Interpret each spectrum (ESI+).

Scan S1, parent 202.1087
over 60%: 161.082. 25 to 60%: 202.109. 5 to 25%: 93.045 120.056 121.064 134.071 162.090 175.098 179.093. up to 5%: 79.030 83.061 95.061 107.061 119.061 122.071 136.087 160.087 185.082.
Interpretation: Ion formula probably C9H16NO4+. Possibly formed in the source. Estimated probability 0.69. It comes off at 39 s.
Fragment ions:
202.109 C9H16NO4+ (precursor)
175.098 C8H15O4+ loss of HCN
161.082 C7H13O4+ loss of C2H3N

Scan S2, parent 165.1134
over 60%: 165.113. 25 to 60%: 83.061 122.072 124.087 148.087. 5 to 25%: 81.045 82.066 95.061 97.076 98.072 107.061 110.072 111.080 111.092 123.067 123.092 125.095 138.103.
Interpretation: The ion at 83.061 would be the monomer if this is a proton-bound dimer. Precursor loses NH3 to 148.087, HCN to 138.103, C3H6 to 123.067. Fragments with one fitting formula: 148.087 C8H10N3+, 138.103 C7H12N3+, 123.092 C7H11N2+, 123.067 C5H7N4+, 111.092 C6H11N2+, 110.072 C5H8N3+, 107.061 C6H7N2+, 98.072 C4H8N3+, 97.076 C5H9N2+, 95.061 C5H7N2+, 83.061 C4H7N2+, 82.066 C5H8N+, 81.045 C4H5N2+. Often a marker: 110.072 (histidine immonium); isomers are possible. Formula: undetermined. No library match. It comes off at 42 s.

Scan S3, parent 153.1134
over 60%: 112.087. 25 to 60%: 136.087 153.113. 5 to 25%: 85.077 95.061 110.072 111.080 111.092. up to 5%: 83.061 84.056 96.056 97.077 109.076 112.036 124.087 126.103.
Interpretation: Ion formula probably C7H13N4+. Estimated probability 0.84. It comes off at 42 s.
Fragment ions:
153.113 C7H13N4+ (precursor)
112.087 C5H10N3+ loss of C2H3N
111.092 C6H11N2+ loss of CH2N2
110.072 C5H8N3+ loss of C2H5N
95.061 C5H7N2+ loss of C2H6N2
85.077 C4H9N2+ loss of C3H4N2

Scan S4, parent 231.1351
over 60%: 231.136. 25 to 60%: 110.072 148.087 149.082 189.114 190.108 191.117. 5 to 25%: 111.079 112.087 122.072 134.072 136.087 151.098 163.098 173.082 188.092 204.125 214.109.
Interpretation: Ion formula probably C10H19N2O4+. Another ion of the same compound would help confirm this. It comes off at 43 s.

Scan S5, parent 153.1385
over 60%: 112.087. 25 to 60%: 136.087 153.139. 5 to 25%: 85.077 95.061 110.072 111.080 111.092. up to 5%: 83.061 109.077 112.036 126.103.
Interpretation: Precursor loses C3H6 to 111.092. Fragments with one fitting formula: 111.092 C6H11N2+, 95.061 C5H7N2+, 85.077 C4H9N2+. Formula: undetermined. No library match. It comes off at 44 s.

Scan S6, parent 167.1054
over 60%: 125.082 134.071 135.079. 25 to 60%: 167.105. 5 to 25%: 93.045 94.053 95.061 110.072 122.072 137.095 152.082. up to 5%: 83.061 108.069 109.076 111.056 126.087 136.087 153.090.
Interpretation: Precursor loses CH4O to 135.079. Fragments with one fitting formula: 152.082 C7H10N3O+, 125.082 C5H9N4+, 110.072 C5H8N3+, 95.061 C5H7N2+, 93.045 C5H5N2+. Often a marker: 110.072 (histidine immonium); isomers are possible. Formula: undetermined. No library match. It comes off at 47 s.

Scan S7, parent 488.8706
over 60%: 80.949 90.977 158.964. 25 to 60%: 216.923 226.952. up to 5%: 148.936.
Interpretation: Reads as inorganic or metal-containing ion. Estimated probability 0.80. It comes off at 48 s.

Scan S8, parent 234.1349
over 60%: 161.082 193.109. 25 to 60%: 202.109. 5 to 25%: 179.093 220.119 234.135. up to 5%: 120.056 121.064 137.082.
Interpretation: The ion is C10H20NO5+. Likely class: Carboxylic acids and derivatives. A better scan would help confirm this. Estimated probability 0.93. It comes off at 49 s.
Fragment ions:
234.135 C10H20NO5+ (precursor)
220.119 C9H18NO5+ loss of CH2
202.109 C9H16NO4+ loss of CH4O
193.109 C8H17O5+ loss of C2H3N
161.082 C7H13O4+ loss of C3H7NO

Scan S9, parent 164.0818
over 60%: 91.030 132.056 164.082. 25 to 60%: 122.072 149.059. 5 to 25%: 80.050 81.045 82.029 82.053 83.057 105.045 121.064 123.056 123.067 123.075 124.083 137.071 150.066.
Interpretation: Precursor loses CH4O to 132.056. Fragments with one fitting formula: 150.066 C7H8N3O+, 132.056 C7H6N3+, 123.067 C5H7N4+, 123.056 C6H7N2O+, 105.045 C6H5N2+, 91.030 C5H3N2+, 82.029 C4H4NO+, 81.045 C4H5N2+, 80.050 C5H6N+. Formula: undetermined. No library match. It comes off at 50 s.

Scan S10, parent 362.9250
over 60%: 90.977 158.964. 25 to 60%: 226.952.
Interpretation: Reads as inorganic or metal-containing ion. Estimated probability 0.80. It comes off at 53 s.

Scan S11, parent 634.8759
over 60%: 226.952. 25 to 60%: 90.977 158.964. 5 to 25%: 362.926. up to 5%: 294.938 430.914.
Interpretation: Reads as inorganic or metal-containing ion. Estimated probability 0.80. It comes off at 56 s.

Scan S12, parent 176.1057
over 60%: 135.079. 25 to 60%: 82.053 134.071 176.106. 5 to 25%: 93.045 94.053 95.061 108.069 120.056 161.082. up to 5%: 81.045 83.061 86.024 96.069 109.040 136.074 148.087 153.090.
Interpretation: Formula: undetermined. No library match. It comes off at 57 s.

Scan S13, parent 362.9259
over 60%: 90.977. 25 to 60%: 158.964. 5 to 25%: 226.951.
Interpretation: Reads as inorganic or metal-containing ion. Estimated probability 0.80. It comes off at 59 s.

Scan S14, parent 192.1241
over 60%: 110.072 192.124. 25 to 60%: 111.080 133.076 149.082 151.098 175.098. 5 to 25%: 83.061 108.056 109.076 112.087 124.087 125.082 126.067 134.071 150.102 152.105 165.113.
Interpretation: Precursor loses NH3 to 175.098, HCN to 165.113. Fragments with one fitting formula: 151.098 C7H11N4+, 133.076 C8H9N2+, 125.082 C5H9N4+, 112.087 C5H10N3+, 110.072 C5H8N3+, 109.076 C6H9N2+, 108.056 C5H6N3+, 83.061 C4H7N2+. Often a marker: 110.072 (histidine immonium); isomers are possible. Formula: undetermined. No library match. It comes off at 59 s.

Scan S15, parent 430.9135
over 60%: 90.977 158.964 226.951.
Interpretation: Reads as inorganic or metal-containing ion. Estimated probability 0.80. It comes off at 59 s.

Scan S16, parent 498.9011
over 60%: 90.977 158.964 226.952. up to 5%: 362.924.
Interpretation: Reads as salt cluster ion (C7H3O10F6Na6+). Estimated probability 0.96. It comes off at 60 s.

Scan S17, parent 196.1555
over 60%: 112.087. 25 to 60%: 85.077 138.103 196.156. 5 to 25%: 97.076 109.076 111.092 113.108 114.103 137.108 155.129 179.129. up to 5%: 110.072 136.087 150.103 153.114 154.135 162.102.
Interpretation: Ion formula probably C9H18N5+. Estimated probability 0.73. It comes off at 61 s.
Fragment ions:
196.156 C9H18N5+ (precursor)
179.129 C9H15N4+ loss of NH3
155.129 C7H15N4+ loss of C2H3N
153.114 C7H13N4+ loss of C2H5N
150.103 C8H12N3+ loss of CH6N2
138.103 C7H12N3+ loss of C2H6N2
137.108 C8H13N2+ loss of CH5N3
114.103 C5H12N3+ loss of C4H6N2
113.108 C6H13N2+ loss of C3H5N3
112.087 C5H10N3+ loss of C4H8N2
111.092 C6H11N2+ loss of C3H7N3
109.076 C6H9N2+ loss of C3H9N3
97.076 C5H9N2+ loss of C4H9N3
85.077 C4H9N2+

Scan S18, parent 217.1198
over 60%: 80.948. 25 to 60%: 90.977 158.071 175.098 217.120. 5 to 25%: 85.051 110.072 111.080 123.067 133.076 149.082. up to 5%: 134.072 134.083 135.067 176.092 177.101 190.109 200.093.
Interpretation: Ion formula probably C9H17N2O4+. Another ion of the same compound would help confirm this. Much of the strong signal is not assigned to this ion. It comes off at 63 s.

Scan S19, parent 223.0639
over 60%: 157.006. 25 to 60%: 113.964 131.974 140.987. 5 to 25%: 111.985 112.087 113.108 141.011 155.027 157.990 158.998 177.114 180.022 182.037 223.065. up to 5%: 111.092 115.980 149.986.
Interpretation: Reads as iron adduct ion (FeC8H18NONa+). Estimated probability 0.91. It comes off at 64 s.

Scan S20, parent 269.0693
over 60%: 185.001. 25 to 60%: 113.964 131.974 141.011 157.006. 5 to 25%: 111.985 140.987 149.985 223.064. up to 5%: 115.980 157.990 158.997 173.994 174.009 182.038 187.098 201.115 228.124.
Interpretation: Reads as calcium adduct ion (CaC9H18O5Na+). Estimated probability 0.63. It comes off at 65 s.

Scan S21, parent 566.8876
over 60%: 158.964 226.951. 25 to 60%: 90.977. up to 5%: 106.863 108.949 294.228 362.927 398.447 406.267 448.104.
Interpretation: Reads as inorganic or metal-containing ion. Estimated probability 0.80. It comes off at 66 s.

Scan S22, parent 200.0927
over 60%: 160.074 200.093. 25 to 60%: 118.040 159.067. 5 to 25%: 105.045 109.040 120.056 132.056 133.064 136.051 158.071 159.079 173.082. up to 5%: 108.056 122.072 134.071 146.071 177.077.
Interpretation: Precursor loses HCN to 173.082. Fragments with one fitting formula: 159.067 C8H7N4+, 132.056 C7H6N3+, 118.040 C6H4N3+, 105.045 C6H5N2+. Formula: undetermined. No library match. It comes off at 67 s.

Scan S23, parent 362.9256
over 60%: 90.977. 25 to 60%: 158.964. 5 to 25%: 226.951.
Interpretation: Reads as inorganic or metal-containing ion. Estimated probability 0.80. It comes off at 69 s.

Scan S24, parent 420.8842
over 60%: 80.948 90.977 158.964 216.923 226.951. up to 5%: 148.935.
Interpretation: Reads as inorganic or metal-containing ion. Estimated probability 0.80. It comes off at 70 s.

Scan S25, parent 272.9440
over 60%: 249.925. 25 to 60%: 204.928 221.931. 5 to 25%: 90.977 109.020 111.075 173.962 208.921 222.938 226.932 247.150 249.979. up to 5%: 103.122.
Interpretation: Reads as inorganic or metal-containing ion. Estimated probability 0.80. It comes off at 74 s.

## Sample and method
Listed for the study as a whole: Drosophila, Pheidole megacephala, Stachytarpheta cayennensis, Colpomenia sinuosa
Mass spectrometer: Q Exactive
Method: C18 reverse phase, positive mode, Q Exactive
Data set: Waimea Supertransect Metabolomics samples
